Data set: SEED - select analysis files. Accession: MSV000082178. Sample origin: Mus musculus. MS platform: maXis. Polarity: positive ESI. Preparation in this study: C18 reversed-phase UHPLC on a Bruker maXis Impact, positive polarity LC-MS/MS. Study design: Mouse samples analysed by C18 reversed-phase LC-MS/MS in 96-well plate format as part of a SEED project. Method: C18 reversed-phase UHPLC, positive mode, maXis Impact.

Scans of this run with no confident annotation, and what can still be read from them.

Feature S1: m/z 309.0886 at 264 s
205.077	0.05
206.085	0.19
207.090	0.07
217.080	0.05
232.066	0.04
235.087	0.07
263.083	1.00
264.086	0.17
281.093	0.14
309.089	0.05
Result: Likely Flazin, O=C(O)c1cc2c([nH]c3ccccc32)c(-c2ccc(CO)o2)n1 (C17H12N2O4, [M+H]+). Confidence 0.81.
Assigned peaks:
- 309.089: C17H13N2O4+ (precursor)
- 281.093: C16H13N2O3+ loss of CO
- 263.083: C16H11N2O2+ loss of CH2O2
- 235.087: C15H11N2O+ loss of C2H2O3
- 206.085: C14H10N2+•
- 205.077: C14H9N2+
Chance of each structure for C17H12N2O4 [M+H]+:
- Flazin, O=C(O)c1cc2c([nH]c3ccccc32)c(-c2ccc(CO)o2)n1: 81%
- something else: 19%

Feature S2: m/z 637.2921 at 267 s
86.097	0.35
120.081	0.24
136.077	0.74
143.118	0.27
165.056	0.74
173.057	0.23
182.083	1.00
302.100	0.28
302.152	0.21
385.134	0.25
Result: Tentative composition C33H41N4O9+. This scan alone may not settle the call. Confidence 0.74.
Assigned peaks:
- 302.152: C16H20N3O3+
- 302.100: C11H16N3O7+
- 182.083: C9H12NO3+
- 173.057: C6H9N2O4+
- 165.056: C9H9O3+
- 143.118: C7H15N2O+
- 136.077: C8H10NO+
- 120.081: C8H10N+
- 86.097: C5H12N+

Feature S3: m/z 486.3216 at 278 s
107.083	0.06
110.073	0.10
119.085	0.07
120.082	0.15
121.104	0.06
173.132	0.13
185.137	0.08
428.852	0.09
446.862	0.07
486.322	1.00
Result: Tentative composition C29H44NO5+. This scan alone may not settle the call.

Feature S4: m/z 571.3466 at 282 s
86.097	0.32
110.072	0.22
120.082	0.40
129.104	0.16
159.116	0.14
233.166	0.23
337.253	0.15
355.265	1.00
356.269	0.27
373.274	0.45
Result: Small ions: 120.082 C8H10N+, 110.072 C5H8N3+, 86.097 C5H12N+.

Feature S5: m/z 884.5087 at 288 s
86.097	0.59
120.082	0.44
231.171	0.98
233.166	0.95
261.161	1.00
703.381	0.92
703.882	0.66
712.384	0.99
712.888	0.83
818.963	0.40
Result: Small ions: 120.082 C8H10N+, 86.097 C5H12N+.

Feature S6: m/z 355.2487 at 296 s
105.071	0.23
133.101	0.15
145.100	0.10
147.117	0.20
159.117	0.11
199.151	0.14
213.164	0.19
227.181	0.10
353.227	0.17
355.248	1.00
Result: Ion formula C20H35O5+; adduct and structure open.

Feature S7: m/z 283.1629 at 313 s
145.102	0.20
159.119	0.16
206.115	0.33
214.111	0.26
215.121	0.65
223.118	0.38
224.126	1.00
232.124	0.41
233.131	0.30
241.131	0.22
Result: No confident match or formula.

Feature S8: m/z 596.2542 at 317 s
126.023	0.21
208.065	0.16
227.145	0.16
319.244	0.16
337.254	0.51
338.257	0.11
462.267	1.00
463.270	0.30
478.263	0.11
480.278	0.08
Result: Tentatively 3-Sulfocholyltaurine, CC(CCC(=O)NCCS(=O)(=O)O)C1CCC2C3C(O)CC4CC(OS(=O)(=O)O)CCC4(C)C3CC(O)C12C or a related isomer (C26H45NO10S2, [M+H]+). Confidence 0.52.
Assigned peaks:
- 337.254: C24H33O+
- 319.244: C24H31+
- 227.145: C16H19O+
- 208.065: C7H14NO4S+
- 126.023: C2H8NO3S+
Chance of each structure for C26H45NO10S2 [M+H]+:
- 3-Sulfocholyltaurine, CC(CCC(=O)NCCS(=O)(=O)O)C1CCC2C3C(O)CC4CC(OS(=O)(=O)O)CCC4(C)C3CC(O)C12C: 40%
- CC(CCC(=O)NCCS(=O)(=O)O)C1CCC2C3C(OS(=O)(=O)O)CC4CC(O)CCC4(C)C3CC(O)C12C: 13%
- CC(CCC(=O)NCCS(=O)(=O)O)C1CCC2C3C(OS(=O)(=O)O)C(O)C4CC(O)CCC4(C)C3CCC12C: 6%
- something else: 41%

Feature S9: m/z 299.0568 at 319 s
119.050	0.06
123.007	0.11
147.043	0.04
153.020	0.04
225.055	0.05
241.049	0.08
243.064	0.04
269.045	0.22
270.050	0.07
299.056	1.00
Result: Likely formula C16H10O6 ([M+H]+, ion C16H11O6+). This scan alone may not settle the call. Confidence 0.76.
Assigned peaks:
- 299.056: C16H11O6+ (precursor)
- 269.045: C15H9O5+ loss of CH2O
- 225.055: C14H9O3+ loss of C2H2O3
- 153.020: C7H5O4+
- 119.050: C8H7O+
Chance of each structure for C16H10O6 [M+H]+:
- Irilone, O=c1c(-c2ccc(O)cc2)coc2cc3c(c(O)c12)OCO3: 26%
- Kanzakiflavone 2, O=c1cc(-c2ccc(O)cc2)oc2cc3c(c(O)c12)OCO3: 4%
- Glyzaglabrin, O=c1c(-c2ccc3c(c2O)OCO3)coc2cc(O)ccc12: 4%
- 5-hydroxypseudobaptigenin, O=c1c(-c2ccc3c(c2)OCO3)coc2cc(O)cc(O)c12: 4%
- O=c1c(-c2cc3c(cc2O)OCO3)coc2cc(O)ccc12: 3%
- something else: 59%

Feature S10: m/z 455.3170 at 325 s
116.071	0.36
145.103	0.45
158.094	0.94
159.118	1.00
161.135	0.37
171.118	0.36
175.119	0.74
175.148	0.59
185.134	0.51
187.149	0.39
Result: Small ions: 171.118 C13H15+, 159.118 C12H15+, 145.103 C11H13+, 116.071 C5H10NO2+.

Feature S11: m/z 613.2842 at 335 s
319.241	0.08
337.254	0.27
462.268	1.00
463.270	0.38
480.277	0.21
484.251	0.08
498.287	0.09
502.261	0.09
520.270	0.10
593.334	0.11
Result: Tentative composition C26H49N2O10S2+. Confidence 0.71.
Assigned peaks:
- 319.241: C19H31N2O2+
Chance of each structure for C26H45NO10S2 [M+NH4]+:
- 3-Sulfocholyltaurine, CC(CCC(=O)NCCS(=O)(=O)O)C1CCC2C3C(O)CC4CC(OS(=O)(=O)O)CCC4(C)C3CC(O)C12C: 24%
- CC(CCC(=O)NCCS(=O)(=O)O)C1CCC2C3C(OS(=O)(=O)O)CC4CC(O)CCC4(C)C3CC(O)C12C: 6%
- something else: 70%

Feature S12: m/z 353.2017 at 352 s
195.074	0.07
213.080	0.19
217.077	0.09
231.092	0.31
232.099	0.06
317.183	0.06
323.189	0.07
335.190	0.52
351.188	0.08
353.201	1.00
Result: Likely metal adduct ion. Confidence 0.64.

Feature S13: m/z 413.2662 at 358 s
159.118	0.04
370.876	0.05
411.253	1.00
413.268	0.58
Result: Tentative composition C24H38NaO4+.

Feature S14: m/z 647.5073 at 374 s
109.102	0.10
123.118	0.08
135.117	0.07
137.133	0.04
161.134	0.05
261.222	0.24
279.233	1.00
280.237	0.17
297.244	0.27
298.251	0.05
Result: Tentative composition C36H71O9+. Confidence 0.57.
Assigned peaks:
- 297.244: C18H33O3+
- 279.233: C18H31O2+
- 261.222: C18H29O+
- 161.134: C12H17+
- 137.133: C10H17+
- 135.117: C10H15+
- 123.118: C9H15+
- 109.102: C8H13+

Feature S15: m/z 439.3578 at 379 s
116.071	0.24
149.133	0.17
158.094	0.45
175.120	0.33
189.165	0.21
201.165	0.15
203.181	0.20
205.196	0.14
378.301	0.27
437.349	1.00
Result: Ion formula C30H47O2+; adduct and structure open. Much of the strong signal is not assigned to this ion.

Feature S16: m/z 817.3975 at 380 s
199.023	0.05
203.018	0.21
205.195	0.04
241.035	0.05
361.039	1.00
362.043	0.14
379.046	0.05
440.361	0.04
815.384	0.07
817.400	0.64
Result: Likely Betavulgaroside IV, CC1(C)CCC2(C(=O)O)CCC3(C)C(=CCC4C5(C)CCC(OC6OC(C(=O)O)C(O)C(OC(OCC(=O)O)C(O)C(=O)O)C6O)C(C)(C)C5CCC43C)C2C1 or a close isomer (C41H62O15, [M+Na]+). Confidence 0.70.
Assigned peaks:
- 817.400: C41H62NaO15+ (precursor)
- 361.039: C11H14NaO12+
- 203.018: C5H8NaO7+
- 199.023: C6H8NaO6+
Chance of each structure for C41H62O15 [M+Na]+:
- Betavulgaroside IV, CC1(C)CCC2(C(=O)O)CCC3(C)C(=CCC4C5(C)CCC(OC6OC(C(=O)O)C(O)C(OC(OCC(=O)O)C(O)C(=O)O)C6O)C(C)(C)C5CCC43C)C2C1: 70%
- something else: 30%

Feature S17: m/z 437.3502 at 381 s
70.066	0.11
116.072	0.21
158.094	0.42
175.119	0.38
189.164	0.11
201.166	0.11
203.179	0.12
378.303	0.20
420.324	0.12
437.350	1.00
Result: Likely the lipid FA 18:2 amide of arginine (C24H44N4O3, [M+H]+). Confidence 0.77.
Assigned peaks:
- 437.350: C24H45N4O3+ (precursor)
- 420.324: C24H42N3O3+ loss of NH3
- 378.303: C23H40NO3+ loss of CH5N3
- 203.179: C15H23+
- 201.166: C15H21+
- 175.119: C6H15N4O2+
- 158.094: C6H12N3O2+
- 116.072: C5H10NO2+
- 70.066: C4H8N+

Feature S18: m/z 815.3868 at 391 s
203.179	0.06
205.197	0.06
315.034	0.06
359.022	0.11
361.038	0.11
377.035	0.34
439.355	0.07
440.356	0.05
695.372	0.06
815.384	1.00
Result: Tentatively Betavulgaroside II, CC1(C)CCC2(C(=O)O)CCC3(C)C(=CCC4C5(C)CCC(OC6OC(C(=O)O)C7OC(O)(C(=O)O)C(OCC(=O)O)OC7C6O)C(C)(C)C5CCC43C)C2C1 or a related isomer (C41H60O15, [M+Na]+). Confidence 0.54.
Assigned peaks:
- 815.384: C41H60NaO15+ (precursor)
- 695.372: C36H55O13+
- 439.355: C28H48NaO2+
- 377.035: C11H14NaO13+
- 315.034: C10H12NaO10+
- 205.197: C15H25+
Chance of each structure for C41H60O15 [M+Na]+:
- Betavulgaroside II, CC1(C)CCC2(C(=O)O)CCC3(C)C(=CCC4C5(C)CCC(OC6OC(C(=O)O)C7OC(O)(C(=O)O)C(OCC(=O)O)OC7C6O)C(C)(C)C5CCC43C)C2C1: 54%
- something else: 46%

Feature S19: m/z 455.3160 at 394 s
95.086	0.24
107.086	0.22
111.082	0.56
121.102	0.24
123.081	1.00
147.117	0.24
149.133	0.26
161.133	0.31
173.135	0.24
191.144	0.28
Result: Likely formula C29H42O4 ([M+H]+, ion C29H43O4+). Confidence 0.72.
Assigned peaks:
- 191.144: C13H19O+
- 161.133: C12H17+
- 149.133: C11H17+
- 147.117: C11H15+
- 123.081: C8H11O+
- 121.102: C9H13+
- 111.082: C7H11O+
- 107.086: C8H11+
- 95.086: C7H11+

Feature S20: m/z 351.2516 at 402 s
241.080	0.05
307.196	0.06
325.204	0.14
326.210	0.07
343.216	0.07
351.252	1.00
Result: Ion formula C19H36NaO4+; adduct and structure open. Another ion of the same compound would help confirm this.

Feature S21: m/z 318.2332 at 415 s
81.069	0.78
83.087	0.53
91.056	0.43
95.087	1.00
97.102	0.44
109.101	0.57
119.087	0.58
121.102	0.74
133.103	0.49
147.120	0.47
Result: Small ions: 97.102 C7H13+, 95.087 C7H11+.

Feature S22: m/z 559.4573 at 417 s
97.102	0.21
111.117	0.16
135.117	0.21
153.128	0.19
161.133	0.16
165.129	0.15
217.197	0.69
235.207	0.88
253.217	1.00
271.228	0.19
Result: Tentative composition C32H63O7+. Confidence 0.53.
Assigned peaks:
- 271.228: C16H31O3+
- 253.217: C16H29O2+
- 235.207: C16H27O+
- 217.197: C16H25+
- 165.129: C11H17O+
- 161.133: C12H17+
- 153.128: C10H17O+
- 135.117: C10H15+
- 111.117: C8H15+
- 97.102: C7H13+
Chance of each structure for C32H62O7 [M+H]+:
- O=C(O)CCCCCCCCC(O)CCCCCCOC(=O)CCCCCCCCC(O)CCCCCCO: 7%
- O=C(O)CCCCCCCCC(CCCCCCO)OC(=O)CCCCCCCCC(O)CCCCCCO: 6%
- something else: 87%

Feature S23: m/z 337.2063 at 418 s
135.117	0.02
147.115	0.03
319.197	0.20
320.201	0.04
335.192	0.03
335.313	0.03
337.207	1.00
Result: Precursor loses H2O to 319.197. Candidate ion formulas, none certain: C16H33O5S+ (score 0.16, explains 47%).

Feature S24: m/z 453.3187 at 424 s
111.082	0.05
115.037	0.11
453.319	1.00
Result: Likely formula C24H46O6 ([M+Na]+, ion C24H46NaO6+). This scan alone may not settle the call. Confidence 0.91.
Assigned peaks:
- 453.319: C24H46NaO6+ (precursor)
- 115.037: C3H8NaO3+
- 111.082: C7H11O+

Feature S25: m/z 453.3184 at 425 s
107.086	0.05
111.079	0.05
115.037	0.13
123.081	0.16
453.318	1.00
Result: Likely formula C24H46O6 ([M+Na]+, ion C24H46NaO6+). This scan alone may not settle the call. Confidence 0.90.
Assigned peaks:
- 453.318: C24H46NaO6+ (precursor)
- 123.081: C8H11O+
- 115.037: C3H8NaO3+
- 111.079: C5H12NaO+
- 107.086: C8H11+

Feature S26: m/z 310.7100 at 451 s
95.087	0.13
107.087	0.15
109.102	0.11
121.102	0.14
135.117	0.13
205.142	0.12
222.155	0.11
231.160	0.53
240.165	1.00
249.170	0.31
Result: Small ions: 109.102 C8H13+, 107.087 C8H11+, 95.087 C7H11+.

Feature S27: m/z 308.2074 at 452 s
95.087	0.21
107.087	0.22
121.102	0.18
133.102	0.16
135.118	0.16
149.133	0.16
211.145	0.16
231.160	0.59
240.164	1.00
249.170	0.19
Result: Small ions: 121.102 C9H13+, 107.087 C8H11+, 95.087 C7H11+.

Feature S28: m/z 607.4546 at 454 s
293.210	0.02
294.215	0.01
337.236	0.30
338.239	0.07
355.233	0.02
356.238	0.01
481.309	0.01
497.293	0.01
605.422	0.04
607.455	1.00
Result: Tentative composition C34H64NaO7+.
Assigned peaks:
- 607.455: C34H64NaO7+ (precursor)
- 337.236: C18H34NaO4+
- 293.210: C16H30NaO3+

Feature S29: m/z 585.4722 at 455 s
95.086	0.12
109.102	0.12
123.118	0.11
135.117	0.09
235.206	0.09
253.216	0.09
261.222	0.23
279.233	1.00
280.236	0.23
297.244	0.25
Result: Tentative composition C34H65O7+.
Assigned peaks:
- 297.244: C18H33O3+
- 279.233: C18H31O2+
- 261.222: C18H29O+
- 253.216: C16H29O2+
- 235.206: C16H27O+
- 135.117: C10H15+
- 123.118: C9H15+
- 109.102: C8H13+
- 95.086: C7H11+

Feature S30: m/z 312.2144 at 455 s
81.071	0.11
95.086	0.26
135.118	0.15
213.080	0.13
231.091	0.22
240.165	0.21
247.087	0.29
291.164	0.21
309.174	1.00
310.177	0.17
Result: Small ions: 95.086 C7H11+, 81.071 C6H9+.
